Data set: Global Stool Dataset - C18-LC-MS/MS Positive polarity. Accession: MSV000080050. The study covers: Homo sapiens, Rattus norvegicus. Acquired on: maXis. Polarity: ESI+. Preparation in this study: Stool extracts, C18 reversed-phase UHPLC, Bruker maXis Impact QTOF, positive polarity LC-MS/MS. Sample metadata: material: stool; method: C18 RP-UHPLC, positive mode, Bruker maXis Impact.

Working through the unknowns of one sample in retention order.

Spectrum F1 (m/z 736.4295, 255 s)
{{736.4283, 22%} C32H66NO17+ precursor;{720.4055, 16%};{719.4022, 37%} C32H63O17+ loss of NH3;{305.1587, 12%} C14H25O7+;{287.1469, 14%} C14H23O6+;{221.1369, 16%} C10H21O5+;{199.0957, 15%} C10H15O4+;{177.1113, 50%} C8H17O4+;{175.0937, 14%};{173.0798, 16%} C8H13O4+;{155.0694, 40%} C8H11O3+;{133.0853, 100%} C6H13O3+;{111.0433, 16%} C6H7O2+;{99.0441, 16%} C5H7O2+}
ID: Tentative composition C32H66NO17+. (p = 0.56)

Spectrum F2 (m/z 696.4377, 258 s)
{{696.4382, 10%} C30H66NO16+ precursor;{680.4139, 10%};{679.4108, 21%} C30H63O16+ loss of NH3;{353.2167, 5%} C16H33O8+;{294.1105, 5%} C18H16NO3+;{265.1634, 8%} C12H25O6+;{221.1363, 17%} C10H21O5+;{187.1068, 6%};{178.1156, 5%};{177.1114, 69%} C8H17O4+;{175.0965, 15%} C8H15O4+;{134.0893, 10%};{133.0856, 100%} C6H13O3+;{131.0697, 7%} C6H11O3+}
ID: [M+NH4]+ of C30H62O16; best candidate, uncertain: HO-PEG15-OH, OCCOCCOCCOCCOCCOCCOCCOCCOCCOCCOCCOCCOCCOCCOCCO. Likely class: Organooxygen compounds. (p = 0.69).
Chance of each structure for C30H62O16 [M+NH4]+: 69% HO-PEG15-OH, OCCOCCOCCOCCOCCOCCOCCOCCOCCOCCOCCOCCOCCOCCOCCO | 31% something else

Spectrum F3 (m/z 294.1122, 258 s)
{{292.1948, 11%};{266.0937, 10%};{189.0708, 11%};{188.0695, 41%} C11H10NO2+ loss of C7H6O;{180.1017, 29%};{170.0569, 13%};{146.0585, 60%} C9H8NO+ loss of C9H8O2;{144.0790, 39%};{138.0946, 11%};{136.1069, 14%};{130.0634, 12%};{118.0663, 25%};{108.0526, 14%};{107.0477, 100%} C7H7O+ loss of C11H9NO2}
ID: Tentative composition C18H16NO3+. A better scan would help confirm this. (p = 0.74)

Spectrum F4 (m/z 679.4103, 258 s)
{{677.3060, 6%};{344.1673, 15%};{343.1618, 49%} C13H27O10+;{294.1084, 12%};{265.1623, 8%} C12H25O6+ from *CCOCCOCCOCCOCCOCCO;{221.1374, 12%} C10H21O5+ from *CCOCCOCCOCCOCCO;{187.1089, 6%};{180.1017, 12%};{177.1112, 53%} C8H17O4+ from *CCOCCOCCOCCO;{175.0940, 11%};{136.0743, 8%};{134.0871, 12%};{133.0853, 100%} C6H13O3+ from *CCOCCOCCO;{131.0682, 8%}}
ID: Likely HO-PEG15-OH, OCCOCCOCCOCCOCCOCCOCCOCCOCCOCCOCCOCCOCCOCCOCCO (C30H62O16, [M+H]+). Likely class: Organooxygen compounds. (p = 0.84).
Chance of each structure for C30H62O16 [M+H]+: 84% HO-PEG15-OH, OCCOCCOCCOCCOCCOCCOCCOCCOCCOCCOCCOCCOCCOCCOCCO | 16% something else

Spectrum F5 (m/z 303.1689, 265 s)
{{277.0952, 2%};{259.0860, 13%};{181.1041, 10%};{180.1013, 100%};{162.0903, 5%} C10H12NO+ loss of C7H11NO2;{138.0900, 21%} C8H12NO+ loss of C9H11NO2;{136.1100, 4%};{126.0906, 3%};{124.0741, 4%};{121.0869, 8%} C5H13O3+ loss of C12H10N2;{120.0792, 11%};{110.0969, 4%};{107.0734, 2%}}
ID: Ion C17H23N2O3+, likely [M+H]+ of C17H22N2O3; structure open. A better scan would help confirm this. (p = 0.71)

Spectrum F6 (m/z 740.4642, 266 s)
{{740.4608, 13%} C32H70NO17+ precursor;{737.3781, 11%};{724.4404, 13%};{723.4448, 18%};{309.1841, 9%} C21H25O2+;{291.1711, 9%};{221.1332, 16%} C17H17+;{180.1015, 25%};{177.1111, 53%} C8H17O4+;{175.0971, 15%} C8H15O4+;{147.0774, 9%};{134.0880, 10%};{133.0857, 100%} C6H13O3+;{129.1013, 10%}}
ID: Tentative composition C32H70NO17+. (p = 0.76)

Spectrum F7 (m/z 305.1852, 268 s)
{{260.0871, 6%};{259.0870, 12%};{245.1631, 6%} C15H21N2O+ loss of C2H4O2;{181.1047, 13%};{180.1019, 100%};{163.0959, 5%};{162.0926, 7%};{138.0918, 19%} C8H12NO+ loss of C9H13NO2;{134.0960, 6%} C9H12N+ loss of C8H13NO3;{124.0749, 13%} C7H10NO+ loss of C10H15NO2;{121.0869, 7%} C5H13O3+ loss of C12H12N2;{120.0800, 9%} C8H10N+ loss of C9H15NO3;{110.0961, 6%} C7H12N+ loss of C10H13NO3;{108.0796, 5%} C7H10N+ loss of C10H15NO3}
ID: The ion is C17H25N2O3+. A better scan would help confirm this. (p = 0.94)

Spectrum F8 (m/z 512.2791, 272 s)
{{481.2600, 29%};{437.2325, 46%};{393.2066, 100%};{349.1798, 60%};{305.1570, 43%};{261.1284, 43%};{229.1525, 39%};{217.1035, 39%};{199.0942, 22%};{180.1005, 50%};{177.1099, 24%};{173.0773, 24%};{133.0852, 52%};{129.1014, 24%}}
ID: Ranked ion formulas (unconfirmed): C25H42N3O6S+ (score 0.10, explains 92%).

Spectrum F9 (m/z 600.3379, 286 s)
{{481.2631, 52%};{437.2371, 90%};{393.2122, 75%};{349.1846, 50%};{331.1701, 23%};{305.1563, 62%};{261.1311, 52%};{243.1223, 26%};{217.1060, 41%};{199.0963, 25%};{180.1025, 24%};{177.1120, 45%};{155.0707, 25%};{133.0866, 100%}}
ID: Fragments with one fitting formula: 155.0707 C8H11O3+.

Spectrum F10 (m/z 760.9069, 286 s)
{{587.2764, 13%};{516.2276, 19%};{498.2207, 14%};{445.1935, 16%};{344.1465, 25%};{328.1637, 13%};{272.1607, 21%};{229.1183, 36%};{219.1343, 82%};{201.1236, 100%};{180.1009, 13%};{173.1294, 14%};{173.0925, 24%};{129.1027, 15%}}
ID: Unknown.

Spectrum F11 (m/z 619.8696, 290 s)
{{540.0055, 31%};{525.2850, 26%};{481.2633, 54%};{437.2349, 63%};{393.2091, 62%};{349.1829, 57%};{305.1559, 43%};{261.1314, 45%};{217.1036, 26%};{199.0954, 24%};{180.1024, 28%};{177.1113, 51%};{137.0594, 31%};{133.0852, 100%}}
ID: Likely inorganic or metal-containing ion. A better scan would help confirm this. (p = 0.74)

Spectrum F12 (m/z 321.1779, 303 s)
{{275.1706, 9%};{233.1618, 9%};{196.0935, 20%};{178.0845, 28%};{169.1022, 7%};{168.1003, 58%} C9H14NO2+ loss of C8H11NO2;{151.0927, 7%};{150.0896, 100%};{148.0749, 7%} C9H10NO+ loss of C8H15NO3;{137.0763, 7%};{136.0741, 68%};{126.0895, 19%};{109.0828, 9%};{108.0800, 78%} C7H10N+}
ID: Ion C17H25N2O4+, likely [M+H]+ of C17H24N2O4; structure open. (p = 0.89)

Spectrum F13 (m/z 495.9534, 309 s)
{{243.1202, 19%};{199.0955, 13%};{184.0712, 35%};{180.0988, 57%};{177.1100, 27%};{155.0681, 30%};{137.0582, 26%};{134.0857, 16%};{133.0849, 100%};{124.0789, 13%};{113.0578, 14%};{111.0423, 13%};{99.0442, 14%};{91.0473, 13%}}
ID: No confident match or formula.

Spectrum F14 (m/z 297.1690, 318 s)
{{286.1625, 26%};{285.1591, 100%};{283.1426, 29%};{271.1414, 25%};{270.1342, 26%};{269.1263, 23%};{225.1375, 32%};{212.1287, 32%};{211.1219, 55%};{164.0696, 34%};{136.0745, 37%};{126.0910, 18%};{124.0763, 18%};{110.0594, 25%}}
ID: Fragments with one fitting formula: 124.0763 C7H10NO+.

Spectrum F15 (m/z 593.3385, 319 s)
{{593.3347, 43%} C33H45N4O6+ precursor;{591.3156, 6%};{470.2592, 12%};{469.2557, 44%} C28H37O6+ loss of C5H8N4;{468.2495, 61%};{467.2389, 3%};{346.1781, 6%};{345.1766, 59%} C14H25N4O6+;{344.7838, 3%};{344.1754, 100%} C22H22N3O+;{343.1673, 91%};{325.1537, 3%};{285.1591, 6%} C17H21N2O2+;{271.1432, 5%} C16H19N2O2+}
ID: Ion C33H45N4O6+, likely [M+H]+ of C33H44N4O6; structure open. Likely class: Tetrapyrroles and derivatives. (p = 0.87).
Chance of each structure for C33H44N4O6 [M+H]+: 12% CCC1=C(C)C(=O)NC1CC1=NC(=Cc2[nH]c(CC3NC(=O)C(CC)C3C)c(C)c2CCC(=O)O)C(CCC(=O)O)=C1C (in silico) | 4% CCC=C(C)C(Cc1[nH]c(C=C2N=C(CC3NC(=O)C(C)=C3CC)C(C)=C2CCC(=O)O)c(CCC(=O)O)c1C)NC=O | 84% something else

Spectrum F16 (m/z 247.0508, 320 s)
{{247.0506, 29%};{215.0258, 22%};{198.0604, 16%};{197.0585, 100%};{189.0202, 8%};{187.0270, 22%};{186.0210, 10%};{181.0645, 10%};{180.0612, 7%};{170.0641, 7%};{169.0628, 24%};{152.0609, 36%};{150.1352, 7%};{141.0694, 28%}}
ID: Ranked ion formulas (unconfirmed): C13H12O3P+ (score 0.44, explains 45%). Fragments with one fitting formula: 141.0694 C11H9+.

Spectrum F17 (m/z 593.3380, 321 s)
{{593.3344, 40%} C33H45N4O6+ precursor;{591.3157, 6%};{471.2670, 20%};{470.2660, 94%};{469.2551, 40%} C28H37O6+ loss of C5H8N4;{468.2489, 48%};{346.1815, 14%};{345.1795, 82%} C19H25N2O4+;{344.1749, 100%} C22H22N3O+;{343.1669, 93%};{285.1587, 6%} C17H21N2O2+;{271.1435, 4%} C16H19N2O2+;{180.1012, 4%};{166.0855, 5%} C9H12NO2+}
ID: Ion C33H45N4O6+, likely [M+H]+ of C33H44N4O6; structure open. Likely class: Tetrapyrroles and derivatives. A better scan would help confirm this. (p = 0.82).
Chance of each structure for C33H44N4O6 [M+H]+: 10% CCC1=C(C)C(=O)NC1CC1=NC(=Cc2[nH]c(CC3NC(=O)C(CC)C3C)c(C)c2CCC(=O)O)C(CCC(=O)O)=C1C (in silico) | 3% CCC=C(C)C(Cc1[nH]c(C=C2N=C(CC3NC(=O)C(C)=C3CC)C(C)=C2CCC(=O)O)c(CCC(=O)O)c1C)NC=O | 87% something else

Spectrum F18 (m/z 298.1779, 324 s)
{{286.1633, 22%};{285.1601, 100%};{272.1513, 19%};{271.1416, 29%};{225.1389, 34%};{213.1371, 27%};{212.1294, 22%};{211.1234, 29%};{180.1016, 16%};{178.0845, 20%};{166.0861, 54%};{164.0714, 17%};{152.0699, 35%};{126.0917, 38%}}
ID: Unknown.

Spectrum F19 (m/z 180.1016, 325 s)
{{180.1010, 35%};{173.0891, 6%};{162.0913, 10%} C10H12NO+ loss of H2O;{122.0918, 6%};{121.0871, 69%};{120.0812, 100%} C8H10N+ loss of C2H4O2;{118.0694, 14%};{115.0546, 6%} C9H7+ loss of CH7NO2;{111.0798, 6%} C7H11O+ loss of C3H3NO;{108.0858, 6%};{107.0717, 19%};{106.0666, 21%};{104.0467, 10%};{93.0652, 5%}}
ID: Tentative composition C10H14NO2+. Possibly formed in the source. (p = 0.53)

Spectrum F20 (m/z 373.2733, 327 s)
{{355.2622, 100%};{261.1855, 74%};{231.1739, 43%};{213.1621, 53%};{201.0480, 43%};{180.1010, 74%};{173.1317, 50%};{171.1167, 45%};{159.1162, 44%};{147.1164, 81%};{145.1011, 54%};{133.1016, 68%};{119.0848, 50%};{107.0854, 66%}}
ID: Mass differences fit H2O to 355.2622. Fragments with one fitting formula: 171.1167 C13H15+, 159.1162 C12H15+, 147.1164 C11H15+, 145.1011 C11H13+, 133.1016 C10H13+, 107.0854 C8H11+.

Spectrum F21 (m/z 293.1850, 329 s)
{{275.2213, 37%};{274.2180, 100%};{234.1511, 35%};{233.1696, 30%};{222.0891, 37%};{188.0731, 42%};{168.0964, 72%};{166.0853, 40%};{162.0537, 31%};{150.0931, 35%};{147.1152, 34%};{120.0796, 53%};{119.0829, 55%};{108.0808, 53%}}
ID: Tentative composition C16H25N2O3+. A better scan would help confirm this. Some main peaks are unassigned, so the spectrum may be mixed.

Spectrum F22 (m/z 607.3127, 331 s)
{{482.2283, 8%};{466.2160, 7%};{464.2151, 27%} C26H30N3O5+ loss of C7H13NO2;{358.1740, 10%} C19H24N3O4+;{327.1687, 9%} C19H23N2O3+;{316.1411, 7%};{315.1354, 15%};{305.1858, 7%} C17H25N2O3+;{303.1686, 34%} C17H23N2O3+;{301.1542, 13%} C17H21N2O3+;{181.1045, 16%};{180.1011, 100%};{134.0958, 10%} C9H12N+;{133.0856, 8%}}
ID: Ion C33H43N4O7+, likely [M+H]+ of C33H42N4O7; structure open. Likely class: Tetrapyrroles and derivatives. A better scan would help confirm this. (p = 0.83)

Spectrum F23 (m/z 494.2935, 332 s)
{{494.2932, 16%} C27H44NO5S+ precursor;{416.3445, 7%};{415.3405, 33%};{414.3373, 100%} C27H44NO2+ loss of SO3;{398.3350, 3%};{397.3297, 21%};{396.3273, 54%} C27H42NO+ loss of H2O4S;{180.1011, 4%}}
ID: Ion C27H44NO5S+, likely [M+H]+ of C27H43NO5S; structure open. (p = 0.81)

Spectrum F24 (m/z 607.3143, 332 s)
{{607.3192, 6%};{482.2324, 5%} C31H32NO4+ loss of C2H11N3O3;{465.2238, 7%} C28H33O6+ loss of C5H10N4O;{464.2168, 18%} C26H30N3O5+ loss of C7H13NO2;{358.1744, 5%} C19H24N3O4+;{315.1347, 9%} C17H19N2O4+;{305.1859, 5%} C17H25N2O3+;{304.1723, 5%};{303.1718, 21%};{301.1551, 4%} C17H21N2O3+;{297.1208, 4%};{181.1054, 7%};{180.1018, 100%};{168.1030, 6%} C9H14NO2+}
ID: Ion C33H43N4O7+, likely [M+H]+ of C33H42N4O7; structure open. Likely class: Tetrapyrroles and derivatives. A better scan would help confirm this. (p = 0.83)

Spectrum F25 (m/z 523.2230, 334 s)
{{401.1573, 12%};{400.1549, 36%} C25H22NO4+ loss of C7H9NO;{340.1320, 7%} C23H18NO2+ loss of C9H13NO3;{311.1393, 6%} C18H19N2O3+;{295.1150, 19%};{294.1126, 100%} C18H16NO3+;{252.1016, 8%} C16H14NO2+;{237.1098, 6%};{236.1072, 33%} C16H14NO+;{188.0706, 11%} C11H10NO2+;{180.1007, 10%};{133.0844, 7%};{108.0534, 5%};{107.0490, 33%} C7H7O+}
ID: Tentative composition C32H31N2O5+. (p = 0.69)

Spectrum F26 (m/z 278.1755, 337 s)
{{278.1758, 94%} C16H24NO3+ precursor;{260.1639, 20%} C16H22NO2+ loss of H2O;{193.0840, 30%};{168.1373, 100%} C10H18NO+ loss of C6H6O2;{150.0659, 15%};{149.0590, 84%} C9H9O2+ loss of C7H15NO;{147.0788, 39%};{146.0911, 16%};{133.0639, 21%} C9H9O+ loss of C7H15NO2;{131.0485, 80%} C9H7O+ loss of C7H17NO2;{123.0438, 70%} C7H7O2+ loss of C9H17NO;{112.0764, 79%} C6H10NO+ loss of C10H14O2;{105.0689, 16%} C8H9+ loss of C8H15NO3;{103.0547, 22%} C8H7+ loss of C8H17NO3}
ID: Ion C16H24NO3+, likely [M+H]+ of C16H23NO3; structure open. (p = 0.78).
Chance of each structure for C16H23NO3 [M+H]+: 44% O=C(CCCCc1ccc(O)c(O)c1)N1CCCCC1 | 56% something else

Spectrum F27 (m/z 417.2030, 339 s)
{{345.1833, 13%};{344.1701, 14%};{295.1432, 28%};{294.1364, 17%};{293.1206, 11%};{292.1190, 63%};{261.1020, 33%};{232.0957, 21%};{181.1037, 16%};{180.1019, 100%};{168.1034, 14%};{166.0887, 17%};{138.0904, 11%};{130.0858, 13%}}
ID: No confident match or formula.

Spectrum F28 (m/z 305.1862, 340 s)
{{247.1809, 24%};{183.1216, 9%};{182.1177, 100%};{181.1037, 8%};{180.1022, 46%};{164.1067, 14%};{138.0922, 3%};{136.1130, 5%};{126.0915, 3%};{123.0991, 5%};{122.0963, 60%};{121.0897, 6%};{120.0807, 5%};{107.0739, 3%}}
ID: Ranked ion formulas (unconfirmed): C17H25N2O3+ (score 0.60, explains 77%). Top candidate: [M+H]+ of C17H24N2O3. Under C17H25N2O3+: main product ions: 247.1809 C15H23N2O+, 182.1177 C10H16NO2+, 164.1067 C10H14NO+, 136.1130 C9H14N+, 122.0963 C8H12N+, 120.0807 C8H10N+.

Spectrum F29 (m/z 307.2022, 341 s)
{{247.1808, 16%} C15H23N2O+ loss of C2H4O2;{183.1205, 10%};{182.1178, 100%} C10H16NO2+ loss of C7H11NO;{180.1024, 5%};{165.0904, 3%};{164.1069, 14%} C10H14NO+ loss of C7H13NO2;{136.1113, 5%} C9H14N+ loss of C8H13NO3;{126.0908, 6%} C7H12NO+ loss of C10H15NO2;{123.0998, 8%};{122.0966, 88%} C8H12N+ loss of C9H15NO3;{119.0850, 3%};{108.0802, 4%} C7H10N+ loss of C10H17NO3;{107.0731, 3%};{105.0702, 3%}}
ID: Tentative composition C17H27N2O3+. (p = 0.51)
